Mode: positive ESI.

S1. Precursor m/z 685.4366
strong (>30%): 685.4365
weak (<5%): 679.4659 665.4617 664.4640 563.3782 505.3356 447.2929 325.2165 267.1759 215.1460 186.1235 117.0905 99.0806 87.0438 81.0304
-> Tentative composition C42H63NaO4P+. This ion alone may not settle the call. Elutes at 617 s.

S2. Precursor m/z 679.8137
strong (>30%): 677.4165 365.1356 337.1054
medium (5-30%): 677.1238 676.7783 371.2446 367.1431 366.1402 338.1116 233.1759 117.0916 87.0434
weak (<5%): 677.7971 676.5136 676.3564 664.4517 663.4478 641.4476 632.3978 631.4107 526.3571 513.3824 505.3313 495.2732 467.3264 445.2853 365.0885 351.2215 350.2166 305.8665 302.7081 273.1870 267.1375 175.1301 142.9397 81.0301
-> Fragments with one fitting formula: 117.0916 C6H13O2+, 87.0434 C4H7O2+. Elutes at 612 s.

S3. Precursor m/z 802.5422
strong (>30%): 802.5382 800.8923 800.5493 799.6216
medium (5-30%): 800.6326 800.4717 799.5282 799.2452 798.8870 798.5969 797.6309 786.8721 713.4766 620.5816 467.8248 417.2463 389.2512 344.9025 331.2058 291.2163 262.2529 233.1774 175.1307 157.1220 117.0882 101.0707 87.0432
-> Fragments with one fitting formula: 101.0707 C4H9N2O+, 87.0432 C4H7O2+. Elutes at 611 s.

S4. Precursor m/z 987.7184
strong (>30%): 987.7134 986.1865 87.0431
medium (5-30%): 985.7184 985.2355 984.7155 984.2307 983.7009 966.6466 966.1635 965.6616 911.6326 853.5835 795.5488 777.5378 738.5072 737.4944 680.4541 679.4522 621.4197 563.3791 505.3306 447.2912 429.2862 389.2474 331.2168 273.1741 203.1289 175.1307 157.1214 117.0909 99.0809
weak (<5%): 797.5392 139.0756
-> Fragments with one fitting formula: 99.0809 C6H11O+, 87.0431 C4H7O2+. Elutes at 606 s.

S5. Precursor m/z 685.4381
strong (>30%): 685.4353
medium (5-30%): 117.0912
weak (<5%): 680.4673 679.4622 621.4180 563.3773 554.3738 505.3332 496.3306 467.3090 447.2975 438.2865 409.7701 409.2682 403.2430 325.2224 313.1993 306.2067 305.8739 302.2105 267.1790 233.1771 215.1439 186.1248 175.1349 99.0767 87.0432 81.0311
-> Tentative composition C42H63NaO4P+. This ion alone may not settle the call. Elutes at 615 s.

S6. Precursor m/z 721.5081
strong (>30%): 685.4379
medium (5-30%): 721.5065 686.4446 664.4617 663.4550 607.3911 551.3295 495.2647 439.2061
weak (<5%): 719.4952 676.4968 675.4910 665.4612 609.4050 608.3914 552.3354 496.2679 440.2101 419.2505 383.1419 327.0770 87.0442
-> Tentative composition C44H70N2O4P+. This ion alone may not settle the call. Some main peaks are unassigned, so the spectrum may be mixed. Elutes at 617 s.

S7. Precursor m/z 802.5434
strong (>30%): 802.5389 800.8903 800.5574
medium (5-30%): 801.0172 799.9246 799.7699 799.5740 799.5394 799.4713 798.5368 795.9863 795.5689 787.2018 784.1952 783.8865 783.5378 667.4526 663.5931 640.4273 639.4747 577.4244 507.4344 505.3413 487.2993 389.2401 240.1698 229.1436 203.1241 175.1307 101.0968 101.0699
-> Fragments with one fitting formula: 101.0968 C6H13O+, 101.0699 C4H9N2O+. Elutes at 604 s.

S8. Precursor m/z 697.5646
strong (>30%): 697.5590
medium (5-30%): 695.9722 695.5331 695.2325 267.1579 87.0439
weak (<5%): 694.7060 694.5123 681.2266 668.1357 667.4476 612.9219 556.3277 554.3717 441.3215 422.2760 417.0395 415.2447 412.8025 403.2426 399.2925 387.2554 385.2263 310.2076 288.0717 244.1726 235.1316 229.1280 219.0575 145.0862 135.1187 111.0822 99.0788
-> Fragments with one fitting formula: 145.0862 C7H13O3+, 87.0439 C4H7O2+. Elutes at 606 s.

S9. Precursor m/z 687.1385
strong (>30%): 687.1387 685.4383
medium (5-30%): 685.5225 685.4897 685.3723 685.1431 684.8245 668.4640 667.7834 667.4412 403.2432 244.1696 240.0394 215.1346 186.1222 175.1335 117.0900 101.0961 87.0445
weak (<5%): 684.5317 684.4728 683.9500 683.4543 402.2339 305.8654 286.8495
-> Fragments with one fitting formula: 101.0961 C6H13O+, 87.0445 C4H7O2+. Elutes at 608 s.

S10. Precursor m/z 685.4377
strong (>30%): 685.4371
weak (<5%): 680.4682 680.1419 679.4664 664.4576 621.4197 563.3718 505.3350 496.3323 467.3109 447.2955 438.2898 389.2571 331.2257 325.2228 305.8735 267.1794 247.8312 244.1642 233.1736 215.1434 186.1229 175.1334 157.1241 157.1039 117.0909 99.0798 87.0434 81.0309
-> Tentative composition C42H63NaO4P+. This ion alone may not settle the call. Elutes at 618 s.

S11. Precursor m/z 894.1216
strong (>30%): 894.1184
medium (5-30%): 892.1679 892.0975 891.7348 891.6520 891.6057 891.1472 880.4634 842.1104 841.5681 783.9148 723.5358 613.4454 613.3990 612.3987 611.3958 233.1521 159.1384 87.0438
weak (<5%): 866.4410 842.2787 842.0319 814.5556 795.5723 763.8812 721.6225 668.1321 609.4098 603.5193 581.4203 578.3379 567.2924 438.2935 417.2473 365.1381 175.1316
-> Fragments with one fitting formula: 159.1384 C9H19O2+, 87.0438 C4H7O2+. Elutes at 605 s.

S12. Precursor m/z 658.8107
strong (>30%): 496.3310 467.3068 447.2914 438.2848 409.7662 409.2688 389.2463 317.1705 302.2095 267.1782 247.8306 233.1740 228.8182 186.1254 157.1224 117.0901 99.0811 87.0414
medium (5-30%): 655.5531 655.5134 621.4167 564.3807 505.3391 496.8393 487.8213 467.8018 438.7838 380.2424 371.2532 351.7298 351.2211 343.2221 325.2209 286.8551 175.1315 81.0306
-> Fragments with one fitting formula: 157.1224 C9H17O2+, 99.0811 C6H11O+. Elutes at 604 s.

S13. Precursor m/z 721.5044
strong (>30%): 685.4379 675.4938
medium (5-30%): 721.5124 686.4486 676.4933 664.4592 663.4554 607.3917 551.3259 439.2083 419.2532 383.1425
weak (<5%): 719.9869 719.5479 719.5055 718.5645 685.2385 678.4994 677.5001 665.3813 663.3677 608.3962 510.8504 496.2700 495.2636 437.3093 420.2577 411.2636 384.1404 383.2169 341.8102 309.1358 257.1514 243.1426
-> Tentative composition C44H70N2O4P+. This ion alone may not settle the call. Elutes at 615 s.

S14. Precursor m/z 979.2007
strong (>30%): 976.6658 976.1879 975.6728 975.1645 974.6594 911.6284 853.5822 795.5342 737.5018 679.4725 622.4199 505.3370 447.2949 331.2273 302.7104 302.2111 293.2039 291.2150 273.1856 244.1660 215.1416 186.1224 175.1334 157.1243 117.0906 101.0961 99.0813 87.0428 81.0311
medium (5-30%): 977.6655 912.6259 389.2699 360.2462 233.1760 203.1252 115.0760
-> Fragments with one fitting formula: 115.0760 C6H11O2+, 101.0961 C6H13O+. Elutes at 602 s.

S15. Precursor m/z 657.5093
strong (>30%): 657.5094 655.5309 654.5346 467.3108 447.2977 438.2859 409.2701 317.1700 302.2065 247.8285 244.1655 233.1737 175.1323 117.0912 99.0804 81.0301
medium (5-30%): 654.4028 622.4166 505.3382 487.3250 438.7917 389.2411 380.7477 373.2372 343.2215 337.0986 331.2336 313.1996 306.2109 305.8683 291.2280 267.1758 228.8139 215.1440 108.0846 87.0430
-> Fragments with one fitting formula: 117.0912 C6H13O2+, 99.0804 C6H11O+, 87.0430 C4H7O2+. Elutes at 604 s.

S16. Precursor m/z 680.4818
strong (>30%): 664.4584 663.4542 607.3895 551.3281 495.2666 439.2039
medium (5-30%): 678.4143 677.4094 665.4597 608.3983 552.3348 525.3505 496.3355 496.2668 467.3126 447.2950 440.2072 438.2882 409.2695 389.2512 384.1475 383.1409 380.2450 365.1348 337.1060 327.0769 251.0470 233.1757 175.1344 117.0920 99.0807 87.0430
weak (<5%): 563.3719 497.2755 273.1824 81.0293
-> Likely Tris(2,4-di-tert-butylphenyl)phosphate, CC(C)(C)c1ccc(OP(=O)(Oc2ccc(C(C)(C)C)cc2C(C)(C)C)Oc2ccc(C(C)(C)C)cc2C(C)(C)C)c(C(C)(C)C)c1 (C42H63O4P, [M+NH4]+). Class: Organic phosphoric acids and derivatives. Elutes at 617 s.
Ranked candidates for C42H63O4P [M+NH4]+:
- Tris(2,4-di-tert-butylphenyl)phosphate, CC(C)(C)c1ccc(OP(=O)(Oc2ccc(C(C)(C)C)cc2C(C)(C)C)Oc2ccc(C(C)(C)C)cc2C(C)(C)C)c(C(C)(C)C)c1, p=0.76
- not listed, p=0.24
Fragment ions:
- 664.4584: C42H65O4P+•
- 663.4542: C42H64O4P+ loss of NH3
- 608.3983: C38H57O4P+•
- 607.3895: C38H56O4P+ loss of C4H11N
- 552.3348: C34H49O4P+•
- 551.3281: C34H48O4P+
- 525.3505: C33H50O3P+
- 495.2666: C30H40O4P+
- 439.2039: C26H32O4P+
- 383.1409: C22H24O4P+
- 327.0769: C18H16O4P+
- 251.0470: C12H12O4P+
- 99.0807: C6H11O+

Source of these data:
Organism or sample type: Homo sapiens
Instrument: maXis
Sample: material: feces
Study: Danone fermentation study
